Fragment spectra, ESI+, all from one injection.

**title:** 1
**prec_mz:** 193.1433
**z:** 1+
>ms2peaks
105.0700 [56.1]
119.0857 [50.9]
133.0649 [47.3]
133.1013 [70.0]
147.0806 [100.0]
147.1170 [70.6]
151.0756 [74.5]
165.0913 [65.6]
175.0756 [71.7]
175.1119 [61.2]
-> Ion formula probably C9H21O4+. This scan alone may not settle the call. RT = 707 s

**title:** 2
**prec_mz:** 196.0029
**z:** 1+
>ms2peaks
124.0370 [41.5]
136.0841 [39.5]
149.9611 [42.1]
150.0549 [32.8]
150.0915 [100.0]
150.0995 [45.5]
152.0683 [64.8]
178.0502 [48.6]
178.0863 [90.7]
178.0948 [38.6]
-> Probably not a sample metabolite as such: iron adduct ion, FeC4H12O5+. This scan alone may not settle the call. Estimated probability 0.95. RT = 699 s

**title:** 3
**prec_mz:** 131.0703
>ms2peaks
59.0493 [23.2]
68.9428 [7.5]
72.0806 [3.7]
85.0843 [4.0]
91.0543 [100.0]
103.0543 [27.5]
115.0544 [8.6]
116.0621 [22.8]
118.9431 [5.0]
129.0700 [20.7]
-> Ion formula probably C6H11O3+. May be an in-source fragment. RT = 697 s

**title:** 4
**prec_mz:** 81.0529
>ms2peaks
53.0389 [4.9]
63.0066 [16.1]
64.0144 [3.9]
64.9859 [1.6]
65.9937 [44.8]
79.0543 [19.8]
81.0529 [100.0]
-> Ion formula probably C5H6N+. The selected precursor is its M+1 isotope peak. RT = 709 s

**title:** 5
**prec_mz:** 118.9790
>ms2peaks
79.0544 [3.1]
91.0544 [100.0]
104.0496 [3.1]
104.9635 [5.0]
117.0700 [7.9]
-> No confident match or formula. RT = 699 s

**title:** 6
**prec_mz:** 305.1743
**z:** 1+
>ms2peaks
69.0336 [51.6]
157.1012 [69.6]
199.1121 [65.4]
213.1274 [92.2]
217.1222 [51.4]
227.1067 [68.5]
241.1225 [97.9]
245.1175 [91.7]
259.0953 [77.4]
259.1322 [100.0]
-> Ion formula probably C18H25O4+. Estimated probability 0.61. RT = 700 s.
Peak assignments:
- 69.0336 = C4H5O+
- 157.1012 = C12H13+
- 199.1121 = C14H15O+
- 213.1274 = C15H17O+ (C3H8O3 lost)
- 217.1222 = C14H17O2+ (C4H8O2 lost)
- 227.1067 = C15H15O2+ (C3H10O2 lost)
- 241.1225 = C16H17O2+ (C2H8O2 lost)
- 245.1175 = C15H17O3+ (C3H8O lost)
- 259.1322 = C16H19O3+ (C2H6O lost)

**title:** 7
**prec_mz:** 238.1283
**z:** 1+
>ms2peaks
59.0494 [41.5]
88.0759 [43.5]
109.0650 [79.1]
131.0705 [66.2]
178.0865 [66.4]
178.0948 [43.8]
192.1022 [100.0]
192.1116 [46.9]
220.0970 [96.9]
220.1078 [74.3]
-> Fragments with one fitting formula: 131.0705 C6H11O3+, 88.0759 C4H10NO+, 59.0494 C3H7O+. RT = 705 s

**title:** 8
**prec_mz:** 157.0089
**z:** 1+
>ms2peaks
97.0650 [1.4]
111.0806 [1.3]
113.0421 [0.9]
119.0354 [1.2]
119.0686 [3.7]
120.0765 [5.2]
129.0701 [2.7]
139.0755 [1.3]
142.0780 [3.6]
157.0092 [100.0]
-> Unknown. RT = 701 s

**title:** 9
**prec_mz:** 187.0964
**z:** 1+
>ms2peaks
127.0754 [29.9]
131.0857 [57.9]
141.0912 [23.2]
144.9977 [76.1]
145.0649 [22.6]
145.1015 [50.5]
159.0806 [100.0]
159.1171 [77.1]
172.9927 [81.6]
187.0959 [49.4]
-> Ion formula probably C9H15O4+. RT = 712 s

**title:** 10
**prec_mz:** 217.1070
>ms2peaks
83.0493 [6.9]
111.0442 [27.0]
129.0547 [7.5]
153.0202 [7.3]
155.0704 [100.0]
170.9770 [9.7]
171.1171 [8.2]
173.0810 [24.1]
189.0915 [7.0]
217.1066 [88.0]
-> Likely formula C10H16O5 ([M+H]+, ion C10H17O5+). Estimated probability 0.78. RT = 712 s.
Chance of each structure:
- 0.21 Lactone G (AA-DEG), O=C1CCCCC(=O)OCCOCCO1 as [M+H]+
- 0.06 bis(2-hydroxyethyl) hexanedioate, O=C(CCCCC(=O)OCCO)OCCO as [M+H-H2O]+
- 0.73 not listed
Peak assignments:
- 83.0493 = C5H7O+
- 111.0442 = C6H7O2+
- 129.0547 = C6H9O3+ (C4H8O2 lost)
- 155.0704 = C8H11O3+ (C2H6O2 lost)
- 173.0810 = C8H13O4+ (C2H4O lost)
- 217.1066 = C10H17O5+ precursor

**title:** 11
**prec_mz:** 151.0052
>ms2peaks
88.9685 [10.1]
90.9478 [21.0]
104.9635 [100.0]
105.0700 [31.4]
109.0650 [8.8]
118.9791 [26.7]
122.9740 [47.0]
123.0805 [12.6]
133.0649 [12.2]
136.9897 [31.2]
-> Likely inorganic or metal-containing ion. Estimated probability 0.80. RT = 704 s

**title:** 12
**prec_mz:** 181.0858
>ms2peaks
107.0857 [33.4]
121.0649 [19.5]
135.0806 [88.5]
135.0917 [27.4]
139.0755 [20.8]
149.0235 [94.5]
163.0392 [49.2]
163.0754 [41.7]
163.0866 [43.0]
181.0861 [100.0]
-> The ion is C10H13O3+. Estimated probability 1.00. RT = 707 s.
Peak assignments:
- 107.0857 = C8H11+ (C2H2O3 lost)
- 121.0649 = C8H9O+ (C2H4O2 lost)
- 135.0806 = C9H11O+ (CH2O2 lost)
- 139.0755 = C8H11O2+ (C2H2O lost)
- 163.0754 = C10H11O2+ (H2O lost)
- 181.0861 = C10H13O3+ precursor

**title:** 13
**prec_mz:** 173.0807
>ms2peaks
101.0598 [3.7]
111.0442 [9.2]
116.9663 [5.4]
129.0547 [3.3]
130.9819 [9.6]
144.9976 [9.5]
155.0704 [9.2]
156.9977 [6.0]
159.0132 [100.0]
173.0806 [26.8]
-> The ion is C8H13O4+. May be an in-source fragment. Much of the strong signal is not assigned to this ion. RT = 701 s

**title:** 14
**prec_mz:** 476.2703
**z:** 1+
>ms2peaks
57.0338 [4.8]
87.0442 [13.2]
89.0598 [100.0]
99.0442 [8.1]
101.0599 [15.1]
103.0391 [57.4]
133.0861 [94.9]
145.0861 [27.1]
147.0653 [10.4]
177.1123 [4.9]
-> Likely formula C19H38O12 ([M+NH4]+, ion C19H42NO12+). Estimated probability 0.86. RT = 702 s.
Peak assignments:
- 57.0338 = C3H5O+
- 87.0442 = C4H7O2+
- 89.0598 = C4H9O2+
- 99.0442 = C5H7O2+
- 101.0599 = C5H9O2+
- 103.0391 = C4H7O3+
- 133.0861 = C6H13O3+
- 145.0861 = C7H13O3+
- 147.0653 = C6H11O4+
- 177.1123 = C8H17O4+

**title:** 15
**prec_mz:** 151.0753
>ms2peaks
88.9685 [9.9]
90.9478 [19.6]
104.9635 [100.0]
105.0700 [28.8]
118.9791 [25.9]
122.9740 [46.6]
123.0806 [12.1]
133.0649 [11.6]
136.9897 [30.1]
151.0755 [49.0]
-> Ion formula probably C9H11O2+. Much of the strong signal is not assigned to this ion. RT = 705 s

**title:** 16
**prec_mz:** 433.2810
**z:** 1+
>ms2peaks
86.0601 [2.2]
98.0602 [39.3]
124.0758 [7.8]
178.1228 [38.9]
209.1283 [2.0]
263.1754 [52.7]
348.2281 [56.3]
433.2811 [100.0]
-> Likely O=C1CCCN1CCC(CC(CCN1CCCC1=O)N1CCCC1=O)N1CCCC1=O (C23H36N4O4, [M+H]+). Estimated probability 0.70. RT = 709 s.
Chance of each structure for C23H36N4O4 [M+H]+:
- 0.70 O=C1CCCN1CCC(CC(CCN1CCCC1=O)N1CCCC1=O)N1CCCC1=O
- 0.30 not listed
Peak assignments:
- 98.0602 = C5H8NO+ (piece *CN1CCCC1=O)
- 124.0758 = C7H10NO+
- 178.1228 = C11H16NO+
- 263.1754 = C15H23N2O2+
- 348.2281 = C19H30N3O3+ (C4H7NO lost)
- 433.2811 = C23H37N4O4+ precursor

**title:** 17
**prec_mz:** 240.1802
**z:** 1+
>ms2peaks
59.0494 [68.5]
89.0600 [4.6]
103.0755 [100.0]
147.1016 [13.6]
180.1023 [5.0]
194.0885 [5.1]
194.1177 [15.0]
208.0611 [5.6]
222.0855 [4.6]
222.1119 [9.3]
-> [M+NH4]+ of C10H22O5; best candidate, uncertain: Tetraglyme, COCCOCCOCCOCCOC. This scan alone may not settle the call. Estimated probability 0.57. RT = 709 s.
Chance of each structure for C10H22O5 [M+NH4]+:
- 0.57 Tetraglyme, COCCOCCOCCOCCOC
- 0.43 not listed
Peak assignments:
- 59.0494 = C3H7O+
- 89.0600 = C4H9O2+
- 103.0755 = C5H11O2+
- 147.1016 = C7H15O3+ (C3H11NO2 lost)

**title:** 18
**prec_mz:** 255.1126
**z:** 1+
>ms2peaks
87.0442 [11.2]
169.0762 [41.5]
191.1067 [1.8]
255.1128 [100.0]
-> Ion formula probably C15H15N2O2+. Estimated probability 0.65. RT = 703 s.
Peak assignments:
- 87.0442 = C4H7O2+
- 169.0762 = C11H9N2+ (C4H6O2 lost)
- 255.1128 = C15H15N2O2+ precursor

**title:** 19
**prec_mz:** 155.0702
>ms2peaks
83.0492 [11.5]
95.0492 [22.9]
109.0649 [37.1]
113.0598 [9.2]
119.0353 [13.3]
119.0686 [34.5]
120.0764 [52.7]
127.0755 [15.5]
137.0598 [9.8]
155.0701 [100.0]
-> Ion formula probably C8H11O3+. May be an in-source fragment. Estimated probability 0.86. RT = 701 s.
Peak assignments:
- 83.0492 = C5H7O+ (C3H4O2 lost)
- 95.0492 = C6H7O+ (C2H4O2 lost)
- 109.0649 = C7H9O+ (CH2O2 lost)
- 113.0598 = C6H9O2+ (C2H2O lost)
- 127.0755 = C7H11O2+ (CO lost)
- 137.0598 = C8H9O2+ (H2O lost)
- 155.0701 = C8H11O3+ precursor

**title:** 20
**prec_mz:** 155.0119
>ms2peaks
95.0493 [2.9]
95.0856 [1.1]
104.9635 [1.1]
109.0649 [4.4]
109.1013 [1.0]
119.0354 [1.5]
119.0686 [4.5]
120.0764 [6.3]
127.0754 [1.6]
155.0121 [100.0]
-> Probably not a sample metabolite as such: iron adduct ion, FeCH11N2O3+. This scan alone may not settle the call. Estimated probability 0.95. RT = 699 s

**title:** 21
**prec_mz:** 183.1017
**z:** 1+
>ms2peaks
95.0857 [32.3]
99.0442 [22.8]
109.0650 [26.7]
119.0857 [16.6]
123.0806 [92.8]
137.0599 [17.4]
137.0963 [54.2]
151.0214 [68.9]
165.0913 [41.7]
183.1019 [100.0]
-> Likely formula C10H14O3 ([M+H]+, ion C10H15O3+). Estimated probability 0.80. RT = 713 s.
Peak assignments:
- 95.0857 = C7H11+ (C3H4O3 lost)
- 99.0442 = C5H7O2+ (C5H8O lost)
- 109.0650 = C7H9O+ (C3H6O2 lost)
- 119.0857 = C9H11+ (CH2O2 + H2O lost)
- 123.0806 = C8H11O+ (C2H4O2 lost)
- 137.0599 = C8H9O2+ (C2H6O lost)
- 137.0963 = C9H13O+ (CH2O2 lost)
- 165.0913 = C10H13O2+ (H2O lost)
- 183.1019 = C10H15O3+ precursor

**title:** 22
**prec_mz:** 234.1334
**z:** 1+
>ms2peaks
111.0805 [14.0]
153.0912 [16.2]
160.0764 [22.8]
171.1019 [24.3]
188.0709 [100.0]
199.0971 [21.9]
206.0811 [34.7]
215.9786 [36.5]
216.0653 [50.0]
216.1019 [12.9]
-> Ion formula probably C10H20NO5+. Another ion of the same compound would help confirm this. RT = 711 s

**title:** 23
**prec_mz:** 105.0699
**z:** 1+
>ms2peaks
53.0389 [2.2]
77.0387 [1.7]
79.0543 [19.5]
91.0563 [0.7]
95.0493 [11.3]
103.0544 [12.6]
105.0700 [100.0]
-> The ion is C8H9+. May be an in-source fragment. RT = 711 s

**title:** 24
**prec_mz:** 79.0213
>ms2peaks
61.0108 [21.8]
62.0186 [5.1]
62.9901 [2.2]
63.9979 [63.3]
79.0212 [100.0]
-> Best structure, with high confidence: Dimethyl sulfoxide, C[S+](C)[O-] (C2H6OS, [M+H]+). Estimated probability 0.90. RT = 706 s.
Chance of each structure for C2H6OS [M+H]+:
- 0.90 Dimethyl sulfoxide, C[S+](C)[O-]
- 0.10 not listed
Peak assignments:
- 61.0108 = C2H5S+ (H2O lost)
- 79.0212 = C2H7OS+ precursor

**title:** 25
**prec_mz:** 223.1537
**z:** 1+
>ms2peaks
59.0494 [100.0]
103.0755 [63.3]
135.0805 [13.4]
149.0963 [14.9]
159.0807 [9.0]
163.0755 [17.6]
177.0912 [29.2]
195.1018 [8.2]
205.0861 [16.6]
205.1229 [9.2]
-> [M+H]+ of C10H22O5; best candidate, uncertain: Tetraglyme, COCCOCCOCCOCCOC. Likely class: Organooxygen compounds. Estimated probability 0.62. RT = 711 s.
Chance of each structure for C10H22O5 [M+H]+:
- 0.62 Tetraglyme, COCCOCCOCCOCCOC
- 0.38 not listed
Peak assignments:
- 59.0494 = C3H7O+
- 103.0755 = C5H11O2+
- 135.0805 = C9H11O+ (CH12O4 lost)

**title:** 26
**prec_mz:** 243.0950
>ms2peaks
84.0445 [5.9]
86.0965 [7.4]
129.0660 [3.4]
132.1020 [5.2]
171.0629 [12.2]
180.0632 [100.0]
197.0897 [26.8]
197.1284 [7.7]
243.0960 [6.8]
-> [M+H]+ of C8H13F3N2O3; best candidate, uncertain: N(6)-trifluoroacetyl-lysine, NC(CCCCNC(=O)C(F)(F)F)C(=O)O. Estimated probability 0.62. RT = 709 s.
Chance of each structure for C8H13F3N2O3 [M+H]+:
- 0.62 N(6)-trifluoroacetyl-lysine, NC(CCCCNC(=O)C(F)(F)F)C(=O)O
- 0.38 not listed
Peak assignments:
- 84.0445 = C4H6NO+
- 86.0965 = C5H12N+
- 132.1020 = C6H14NO2+
- 171.0629 = C6H10F3O2+ (C2H4N2O lost)
- 180.0632 = C7H9F3NO+ (CH5NO2 lost)
- 197.0897 = C7H12F3N2O+ (CH2O2 lost)
- 243.0960 = C8H14F3N2O3+ precursor

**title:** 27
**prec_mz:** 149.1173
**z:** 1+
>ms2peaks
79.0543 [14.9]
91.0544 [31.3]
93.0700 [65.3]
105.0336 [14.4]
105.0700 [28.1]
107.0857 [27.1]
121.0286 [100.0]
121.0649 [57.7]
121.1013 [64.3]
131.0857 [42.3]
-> The ion is C7H17O3+. Another ion of the same compound would help confirm this. RT = 703 s

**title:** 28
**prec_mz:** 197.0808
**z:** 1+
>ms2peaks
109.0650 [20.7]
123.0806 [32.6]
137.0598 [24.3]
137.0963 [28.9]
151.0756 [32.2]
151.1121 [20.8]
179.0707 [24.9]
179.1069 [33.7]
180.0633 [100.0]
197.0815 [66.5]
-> Likely formula C10H12O4 ([M+H]+, ion C10H13O4+). Estimated probability 0.78. RT = 704 s.
Peak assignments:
- 109.0650 = C7H9O+ (C3H4O3 lost)
- 123.0806 = C8H11O+ (C2H2O3 lost)
- 137.0598 = C8H9O2+ (C2H4O2 lost)
- 151.0756 = C9H11O2+ (CH2O2 lost)
- 179.0707 = C10H11O3+ (H2O lost)
- 197.0815 = C10H13O4+ precursor

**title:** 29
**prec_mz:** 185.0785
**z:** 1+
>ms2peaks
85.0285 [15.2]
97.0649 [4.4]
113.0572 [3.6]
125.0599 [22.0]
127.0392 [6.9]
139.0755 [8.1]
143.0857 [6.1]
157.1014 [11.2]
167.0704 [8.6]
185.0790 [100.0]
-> Ion formula probably C7H14NaO4+. Another ion of the same compound would help confirm this. RT = 708 s

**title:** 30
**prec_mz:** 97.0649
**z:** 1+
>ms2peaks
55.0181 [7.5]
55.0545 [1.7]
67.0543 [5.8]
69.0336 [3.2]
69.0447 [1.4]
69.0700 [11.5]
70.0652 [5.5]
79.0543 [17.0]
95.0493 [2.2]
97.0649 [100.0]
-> Neutral losses: H2O to 79.0543, CO to 69.0700, CH2O to 67.0543, C3H6 to 55.0181. Fragments with one fitting formula: 95.0493 C6H7O+, 79.0543 C6H7+, 69.0700 C5H9+, 69.0447 C3H5N2+, 69.0336 C4H5O+, 67.0543 C5H7+, 55.0545 C4H7+, 55.0181 C3H3O+. RT = 706 s

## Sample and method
Acquired on: Q Exactive HF
Run details: method: LC-HRMS Q Exactive HF, positive mode; extract: solid-phase extraction (HLB disk), acetonitrile/water 10:90; setting: river, Luxembourg monitoring; material: river surface water
Study: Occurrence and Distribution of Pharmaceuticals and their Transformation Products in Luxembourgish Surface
